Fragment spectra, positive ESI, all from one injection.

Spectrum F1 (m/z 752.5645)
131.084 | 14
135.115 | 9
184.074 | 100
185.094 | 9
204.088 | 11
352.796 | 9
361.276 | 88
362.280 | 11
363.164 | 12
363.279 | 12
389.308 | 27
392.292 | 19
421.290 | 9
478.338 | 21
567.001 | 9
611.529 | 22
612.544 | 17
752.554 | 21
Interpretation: Ion formula probably C43H79NO7P+. Class: Glycerophospholipids. tR 338 s.
Assigned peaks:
- m/z 185.094 C6H18O4P+
- m/z 612.544 C37H75NO3P+ (loss of C6H4O4)
- m/z 752.554 C43H79NO7P+ precursor

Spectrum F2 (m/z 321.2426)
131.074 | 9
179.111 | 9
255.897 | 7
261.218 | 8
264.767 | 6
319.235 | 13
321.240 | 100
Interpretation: Ion formula probably C20H33O3+. This scan alone may not settle the call. tR 288 s.

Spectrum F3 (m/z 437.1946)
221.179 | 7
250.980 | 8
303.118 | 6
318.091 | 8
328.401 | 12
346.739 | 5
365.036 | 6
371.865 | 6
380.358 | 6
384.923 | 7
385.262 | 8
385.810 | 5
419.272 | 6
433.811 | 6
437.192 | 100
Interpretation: Ion formula probably C24H30NaO6+. This ion alone may not settle the call. tR 239 s.

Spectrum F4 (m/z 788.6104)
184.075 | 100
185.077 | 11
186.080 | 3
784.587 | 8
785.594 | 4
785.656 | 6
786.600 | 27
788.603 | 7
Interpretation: Ion formula probably C44H85NO8P+. Class: Glycerophospholipids. What was isolated is the M+2 isotope of that ion. tR 358 s.

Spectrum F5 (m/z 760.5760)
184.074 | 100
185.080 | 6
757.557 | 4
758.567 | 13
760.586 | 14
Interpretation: C42H83NO8P+; most likely C42H82NO8P as [M+H]+. No structure assigned. Class: Glycerophospholipids. This scan alone may not settle the call. tR 329 s.

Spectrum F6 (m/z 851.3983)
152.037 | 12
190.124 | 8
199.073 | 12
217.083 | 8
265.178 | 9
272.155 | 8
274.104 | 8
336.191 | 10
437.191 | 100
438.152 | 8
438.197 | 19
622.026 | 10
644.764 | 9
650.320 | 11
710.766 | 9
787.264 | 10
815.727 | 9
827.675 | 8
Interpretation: Ion formula probably C48H60NaO12+. This scan alone may not settle the call. tR 241 s.
Assigned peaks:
- m/z 199.073 C11H12NaO2+
- m/z 217.083 C11H14NaO3+

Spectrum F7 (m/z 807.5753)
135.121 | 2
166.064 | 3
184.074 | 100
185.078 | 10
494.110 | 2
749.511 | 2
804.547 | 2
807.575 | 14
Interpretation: Probably PC 38:6, C46H80NO8P, as [M+H]+. What was isolated is the M+1 isotope of that ion. tR 288 s.

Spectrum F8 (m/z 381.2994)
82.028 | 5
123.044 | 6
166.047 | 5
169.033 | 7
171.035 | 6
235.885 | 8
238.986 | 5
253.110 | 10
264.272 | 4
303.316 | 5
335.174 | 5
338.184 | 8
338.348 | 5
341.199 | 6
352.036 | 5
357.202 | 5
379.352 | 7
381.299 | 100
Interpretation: The ion is C21H42NaO4+. This ion alone may not settle the call. tR 331 s.

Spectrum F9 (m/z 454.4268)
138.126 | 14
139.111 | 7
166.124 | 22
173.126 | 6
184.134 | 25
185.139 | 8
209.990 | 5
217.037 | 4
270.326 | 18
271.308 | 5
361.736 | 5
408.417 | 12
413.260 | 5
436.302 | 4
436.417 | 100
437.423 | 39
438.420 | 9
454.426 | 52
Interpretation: Tentatively 10-(octadecylamino)-10-oxodecanoic acid, CCCCCCCCCCCCCCCCCCNC(=O)CCCCCCCCC(=O)O or a related isomer (C28H55NO3, [M+H]+). Class: Fatty Acyls. tR 352 s.
Assigned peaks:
- m/z 138.126 C9H16N+
- m/z 139.111 C9H15O+
- m/z 166.124 C10H16NO+
- m/z 184.134 C10H18NO2+
- m/z 408.417 C27H54NO+ (loss of CH2O2)
- m/z 436.417 C28H54NO2+ (loss of H2O)
- m/z 454.426 C28H56NO3+ precursor
Chance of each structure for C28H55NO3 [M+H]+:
- 10-(octadecylamino)-10-oxodecanoic acid, CCCCCCCCCCCCCCCCCCNC(=O)CCCCCCCCC(=O)O (0.61)
- something else (0.39)

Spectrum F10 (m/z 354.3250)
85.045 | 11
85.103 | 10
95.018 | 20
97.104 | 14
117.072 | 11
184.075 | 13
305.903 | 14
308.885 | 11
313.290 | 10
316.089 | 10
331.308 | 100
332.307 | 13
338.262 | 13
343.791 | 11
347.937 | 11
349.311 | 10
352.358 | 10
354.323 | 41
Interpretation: By mass alone: 85.103 C6H13+. No confident formula. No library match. tR 300 s.

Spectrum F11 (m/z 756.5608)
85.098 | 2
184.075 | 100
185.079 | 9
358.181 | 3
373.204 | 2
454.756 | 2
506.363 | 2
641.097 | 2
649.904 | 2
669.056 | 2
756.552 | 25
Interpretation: Formula candidates: C42H78NO10+ 0.15. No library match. tR 312 s.

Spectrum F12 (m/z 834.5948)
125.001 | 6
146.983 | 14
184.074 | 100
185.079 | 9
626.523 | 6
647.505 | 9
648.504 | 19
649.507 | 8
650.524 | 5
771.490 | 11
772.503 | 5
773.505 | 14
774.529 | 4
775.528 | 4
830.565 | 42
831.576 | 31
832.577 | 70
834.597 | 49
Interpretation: Probably PC 40:6, C48H84NO8P, as [M+H]+. tR 355 s.

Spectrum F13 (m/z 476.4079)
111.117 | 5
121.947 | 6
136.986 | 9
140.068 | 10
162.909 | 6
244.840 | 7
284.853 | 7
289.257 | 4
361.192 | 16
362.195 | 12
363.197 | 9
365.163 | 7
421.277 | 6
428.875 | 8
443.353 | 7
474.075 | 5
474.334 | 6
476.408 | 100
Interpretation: Ion formula probably C28H55NNaO3+. This ion alone may not settle the call. tR 352 s.

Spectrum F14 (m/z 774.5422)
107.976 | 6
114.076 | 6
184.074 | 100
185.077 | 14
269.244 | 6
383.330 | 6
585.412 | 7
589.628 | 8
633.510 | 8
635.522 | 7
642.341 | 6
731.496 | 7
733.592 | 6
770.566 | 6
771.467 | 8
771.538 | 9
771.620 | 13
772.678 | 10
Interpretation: Ion formula probably C45H77NO7P+. tR 351 s.
Assigned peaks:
- m/z 383.330 C27H43O+
- m/z 731.496 C43H72O7P+ (loss of C2H5N)

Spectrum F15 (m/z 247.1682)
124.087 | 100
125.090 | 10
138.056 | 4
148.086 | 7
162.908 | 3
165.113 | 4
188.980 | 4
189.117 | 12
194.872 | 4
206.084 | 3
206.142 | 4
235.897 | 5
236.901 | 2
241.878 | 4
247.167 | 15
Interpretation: The ion is C12H19N6+. This scan alone may not settle the call. tR 353 s.
Assigned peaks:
- m/z 124.087 C6H10N3+ (loss of C6H9N3)
- m/z 148.086 C8H10N3+ (loss of C4H9N3)
- m/z 165.113 C8H13N4+ (loss of C4H6N2)
- m/z 206.142 C10H16N5+ (loss of C2H3N)
- m/z 247.167 C12H19N6+ precursor

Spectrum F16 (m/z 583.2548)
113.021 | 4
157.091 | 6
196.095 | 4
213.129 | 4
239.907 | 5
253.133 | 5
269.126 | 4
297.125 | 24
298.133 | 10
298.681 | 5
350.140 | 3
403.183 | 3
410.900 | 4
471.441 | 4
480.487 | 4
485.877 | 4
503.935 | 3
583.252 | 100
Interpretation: Ion formula probably C33H35N4O6+. tR 223 s.

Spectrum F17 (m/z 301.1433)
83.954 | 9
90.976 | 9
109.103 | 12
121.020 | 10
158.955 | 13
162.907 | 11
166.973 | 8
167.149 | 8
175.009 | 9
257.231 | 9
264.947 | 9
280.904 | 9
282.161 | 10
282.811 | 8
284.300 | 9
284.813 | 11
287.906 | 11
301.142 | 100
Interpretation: Ion formula probably C16H22NaO4+. This scan alone may not settle the call. tR 280 s.

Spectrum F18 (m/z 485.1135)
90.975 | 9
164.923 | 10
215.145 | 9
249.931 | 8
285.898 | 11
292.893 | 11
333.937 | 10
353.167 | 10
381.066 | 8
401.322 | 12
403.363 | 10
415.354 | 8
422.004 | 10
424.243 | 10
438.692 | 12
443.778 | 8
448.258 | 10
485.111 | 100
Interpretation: Ion formula probably C23H21F3N2NaO3S+. This ion alone may not settle the call. tR 304 s.

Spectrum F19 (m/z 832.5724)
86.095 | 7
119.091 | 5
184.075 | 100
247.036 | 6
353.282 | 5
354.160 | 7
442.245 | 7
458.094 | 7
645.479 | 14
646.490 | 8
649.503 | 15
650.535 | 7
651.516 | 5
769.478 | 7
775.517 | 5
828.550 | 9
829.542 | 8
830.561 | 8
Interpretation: C44H83NO11P+; most likely C44H82NO11P as [M+H]+. No structure assigned. Class: Glycerophospholipids. tR 312 s.
Assigned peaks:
- m/z 86.095 C5H12N+
- m/z 442.245 C22H36NO8+
- m/z 775.517 C41H76O11P+ (loss of C3H7N)
Chance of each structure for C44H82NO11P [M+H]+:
- p-isopgf2-pc, CCCCCCCCCCCCCCCC(=O)OCC(COP(=O)([O-])OCC[N+](C)(C)C)OC(=O)CCCC=CCC1C(O)CC(O)C1C=CC(O)CCCCC (0.30)
- CCCCCCCCCCCCCCCCOCC(COP(=O)([O-])OCC[N+](C)(C)C)OC(=O)CCCC=CCC1C2CC(OO2)C1C=CC(CCCCC)OO (0.03)
- something else (0.67)

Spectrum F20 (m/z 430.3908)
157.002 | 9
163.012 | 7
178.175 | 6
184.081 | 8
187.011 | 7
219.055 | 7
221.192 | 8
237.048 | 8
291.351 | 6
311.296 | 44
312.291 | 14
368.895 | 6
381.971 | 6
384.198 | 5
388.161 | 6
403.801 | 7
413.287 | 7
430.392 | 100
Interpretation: Ion formula probably C25H52NO4+. This scan alone may not settle the call. tR 291 s.

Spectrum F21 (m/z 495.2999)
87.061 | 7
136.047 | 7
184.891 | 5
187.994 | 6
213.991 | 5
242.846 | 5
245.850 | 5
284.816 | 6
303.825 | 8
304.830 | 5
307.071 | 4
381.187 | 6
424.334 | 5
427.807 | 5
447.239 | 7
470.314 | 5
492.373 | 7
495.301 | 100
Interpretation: The ion is C29H45NaO3P+. This ion alone may not settle the call. tR 354 s.

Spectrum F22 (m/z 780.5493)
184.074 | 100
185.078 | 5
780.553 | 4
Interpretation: C44H79NO8P+; most likely C44H78NO8P as [M+H]+. No structure assigned. This scan alone may not settle the call. tR 355 s.

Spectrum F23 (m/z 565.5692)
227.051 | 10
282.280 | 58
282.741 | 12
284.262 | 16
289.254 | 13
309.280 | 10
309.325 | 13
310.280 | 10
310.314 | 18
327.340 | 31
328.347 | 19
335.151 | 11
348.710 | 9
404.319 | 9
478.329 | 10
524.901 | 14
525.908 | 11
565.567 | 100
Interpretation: The ion is C36H73N2O2+. This scan alone may not settle the call. tR 341 s.

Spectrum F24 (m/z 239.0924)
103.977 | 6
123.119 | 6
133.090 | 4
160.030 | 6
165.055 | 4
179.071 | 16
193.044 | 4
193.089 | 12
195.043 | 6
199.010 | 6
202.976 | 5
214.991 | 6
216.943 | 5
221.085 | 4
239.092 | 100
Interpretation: The ion is C12H15O5+. This scan alone may not settle the call. tR 161 s.

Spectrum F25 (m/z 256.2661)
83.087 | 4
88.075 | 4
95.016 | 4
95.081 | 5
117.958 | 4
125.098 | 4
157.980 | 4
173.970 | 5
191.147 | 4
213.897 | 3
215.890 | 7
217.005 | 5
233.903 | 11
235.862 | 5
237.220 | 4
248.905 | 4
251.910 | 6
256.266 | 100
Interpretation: Ion formula probably C16H34NO+. This scan alone may not settle the call. tR 308 s.

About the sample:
Organism: Homo sapiens
Instrument: maXis
Study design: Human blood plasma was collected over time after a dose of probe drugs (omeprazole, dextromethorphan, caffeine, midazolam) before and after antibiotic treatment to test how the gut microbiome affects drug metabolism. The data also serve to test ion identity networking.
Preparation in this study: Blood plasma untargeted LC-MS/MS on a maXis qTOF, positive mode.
Clinical group: after antibiotics
Material: blood plasma
Method: LC-MS/MS positive mode maXis
Time: 005 min after dosing
Treatment: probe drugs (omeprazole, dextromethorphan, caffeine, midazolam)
Dataset: INN - Drug Metabolism Blood
